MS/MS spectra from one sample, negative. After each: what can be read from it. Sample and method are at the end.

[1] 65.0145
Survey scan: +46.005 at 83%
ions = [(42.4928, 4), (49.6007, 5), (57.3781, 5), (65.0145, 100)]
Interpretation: Best ion formula, uncertain: C3HN2-. A better scan would help confirm this. Elutes at 5.1 min. Collision energy 77.

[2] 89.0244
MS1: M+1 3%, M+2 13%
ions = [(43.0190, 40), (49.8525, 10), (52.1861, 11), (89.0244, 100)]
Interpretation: Mass differences fit CH2O2 to 43.0190. The ion is C3H5O3-. A better scan would help confirm this. (p = 0.98). Elutes at 5.1 min. Collision energy 77.

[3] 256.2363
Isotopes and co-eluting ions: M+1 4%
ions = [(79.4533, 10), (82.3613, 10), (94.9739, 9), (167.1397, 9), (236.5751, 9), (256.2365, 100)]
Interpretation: Best ion formula, uncertain: C16H31O2-. The selected precursor is its M+1 isotope peak. Elutes at 5.0 min. Collision energy 77.

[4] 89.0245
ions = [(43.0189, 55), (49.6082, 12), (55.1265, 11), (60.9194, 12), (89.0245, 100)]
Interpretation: Mass differences fit CH2O2 to 43.0189. The ion is C3H5O3-. A better scan would help confirm this. (p = 0.98). Elutes at 5.1 min. Collision energy 77.

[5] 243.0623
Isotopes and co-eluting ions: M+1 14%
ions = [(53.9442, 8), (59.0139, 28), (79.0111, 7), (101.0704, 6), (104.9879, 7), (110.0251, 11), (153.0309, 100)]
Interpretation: Likely Pseudouridine, O=c1[nH]cc(C2OC(CO)C(O)C2O)c(=O)[nH]1 (C9H12N2O6, [M-H]-). (p = 0.78). Elutes at 5.1 min. Collision energy 77.
Chance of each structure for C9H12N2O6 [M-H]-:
- Pseudouridine, O=c1[nH]cc(C2OC(CO)C(O)C2O)c(=O)[nH]1: 0.78
- 5-(3,4,5-trihydroxyoxan-2-yl)-1H-pyrimidine-2,4-dione, O=c1[nH]cc(C2OCC(O)C(O)C2O)c(=O)[nH]1: 0.03
- something else: 0.19

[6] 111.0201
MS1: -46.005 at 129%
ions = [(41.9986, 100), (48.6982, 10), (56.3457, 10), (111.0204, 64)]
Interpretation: The ion is C4H3N2O2-. A better scan would help confirm this. (p = 0.98). Elutes at 5.2 min. Collision energy 77.

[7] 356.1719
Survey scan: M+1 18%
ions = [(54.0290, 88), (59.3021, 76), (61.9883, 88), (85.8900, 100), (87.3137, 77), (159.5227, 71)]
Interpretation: Best ion formula, uncertain: C17H26NO7-. A better scan would help confirm this. Some main peaks are unassigned, so the spectrum may be mixed. Elutes at 5.1 min. Collision energy 77.

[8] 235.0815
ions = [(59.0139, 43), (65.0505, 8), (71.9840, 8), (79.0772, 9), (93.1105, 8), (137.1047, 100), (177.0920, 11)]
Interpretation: Mass differences fit H3PO4 to 137.1047. Elutes at 5.1 min. Collision energy 77.

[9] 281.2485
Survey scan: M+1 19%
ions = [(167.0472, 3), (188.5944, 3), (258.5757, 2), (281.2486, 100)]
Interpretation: The ion is C18H33O2-. A better scan would help confirm this. Elutes at 5.1 min. Collision energy 77.

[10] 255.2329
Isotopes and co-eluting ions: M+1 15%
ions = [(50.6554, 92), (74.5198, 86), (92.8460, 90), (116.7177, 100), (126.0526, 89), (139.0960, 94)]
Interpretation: The ion is C16H31O2-. A better scan would help confirm this. Some main peaks are unassigned, so the spectrum may be mixed. Elutes at 5.1 min. Collision energy 77.

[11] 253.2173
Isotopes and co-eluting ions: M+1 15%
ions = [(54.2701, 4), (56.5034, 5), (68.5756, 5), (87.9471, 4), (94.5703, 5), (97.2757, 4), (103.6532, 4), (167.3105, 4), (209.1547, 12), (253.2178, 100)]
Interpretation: The ion is C16H29O2-. A better scan would help confirm this. Elutes at 5.1 min. Collision energy 77.

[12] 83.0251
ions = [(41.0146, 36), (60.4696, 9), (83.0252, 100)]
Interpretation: Mass differences fit C2H2O to 41.0146. Ion C3H3N2O-, likely [M-H]- of C3H4N2O; structure open. A better scan would help confirm this. (p = 0.91). Elutes at 5.1 min. Collision energy 77.
Chance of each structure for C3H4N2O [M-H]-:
- N-cyanoacetamide, CC(=O)NC#N: 0.43
- something else: 0.57

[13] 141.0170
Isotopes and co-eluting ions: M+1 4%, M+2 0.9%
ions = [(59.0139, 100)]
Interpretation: Best ion formula, uncertain: C4H6NaO4-. Another ion of the same compound would help confirm this. (p = 0.85). Elutes at 5.1 min. Collision energy 77.

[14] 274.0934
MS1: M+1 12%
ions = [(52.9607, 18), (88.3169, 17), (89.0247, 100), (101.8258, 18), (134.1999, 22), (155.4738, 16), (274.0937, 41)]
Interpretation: Ion C11H16NO7-, likely [M-H]- of C11H17NO7; structure open. A better scan would help confirm this. (p = 0.86). Elutes at 5.1 min. Collision energy 77.
Chance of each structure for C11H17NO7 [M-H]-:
- CC(O)=NC1C2OCC(O2)C(O)C1OC(C)C(=O)O: 0.39
- CC(=O)NC1C2COC(O2)C(O)C1OC(C)C(=O)O: 0.25
- something else: 0.36

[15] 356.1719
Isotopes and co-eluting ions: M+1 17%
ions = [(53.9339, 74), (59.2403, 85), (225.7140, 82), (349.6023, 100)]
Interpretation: Best ion formula, uncertain: C17H26NO7-. A better scan would help confirm this. Some main peaks are unassigned, so the spectrum may be mixed. Elutes at 5.1 min. Collision energy 77.

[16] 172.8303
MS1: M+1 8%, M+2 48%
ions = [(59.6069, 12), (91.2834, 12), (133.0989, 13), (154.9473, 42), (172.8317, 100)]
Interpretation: Likely inorganic or metal-containing ion. A better scan would help confirm this. (p = 0.78). Elutes at 5.1 min. Collision energy 77.

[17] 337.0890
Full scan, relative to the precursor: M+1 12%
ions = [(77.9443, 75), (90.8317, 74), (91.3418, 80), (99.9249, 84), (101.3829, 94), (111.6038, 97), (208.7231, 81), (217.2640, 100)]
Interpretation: Best ion formula, uncertain: C11H17N2O10-. Some main peaks are unassigned, so the spectrum may be mixed. Elutes at 5.1 min. Collision energy 77.

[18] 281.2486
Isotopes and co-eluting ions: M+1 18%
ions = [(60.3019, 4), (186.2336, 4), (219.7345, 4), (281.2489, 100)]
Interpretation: The ion is C18H33O2-. A better scan would help confirm this. Elutes at 5.1 min. Collision energy 77.

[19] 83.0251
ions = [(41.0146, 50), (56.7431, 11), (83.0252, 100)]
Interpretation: Mass differences fit C2H2O to 41.0146. The ion is C3H3N2O-. A better scan would help confirm this. (p = 0.98). Elutes at 5.1 min. Collision energy 77.
Chance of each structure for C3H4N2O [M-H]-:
- 1,3-Dihydroimidazol-2-one, O=c1[nH]cc[nH]1: 0.26
- Cyanoacetamide, N#CCC(N)=O: 0.05
- 4H-1,3-oxazol-5-imine, N=C1CN=CO1: 0.04
- something else: 0.65

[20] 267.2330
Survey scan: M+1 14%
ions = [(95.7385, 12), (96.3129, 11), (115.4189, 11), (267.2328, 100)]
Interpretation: Best ion formula, uncertain: C17H31O2-. A better scan would help confirm this. Elutes at 5.2 min. Collision energy 77.

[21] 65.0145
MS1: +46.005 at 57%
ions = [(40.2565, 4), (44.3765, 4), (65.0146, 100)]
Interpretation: Best ion formula, uncertain: C3HN2-. A better scan would help confirm this. Elutes at 5.1 min. Collision energy 77.

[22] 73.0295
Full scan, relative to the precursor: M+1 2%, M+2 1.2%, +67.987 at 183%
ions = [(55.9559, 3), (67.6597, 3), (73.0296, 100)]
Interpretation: The ion is C3H5O2-. A better scan would help confirm this. Elutes at 5.1 min. Collision energy 77.

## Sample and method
Mass spectrometer: Thermo Orbitrap Exploris 240
Run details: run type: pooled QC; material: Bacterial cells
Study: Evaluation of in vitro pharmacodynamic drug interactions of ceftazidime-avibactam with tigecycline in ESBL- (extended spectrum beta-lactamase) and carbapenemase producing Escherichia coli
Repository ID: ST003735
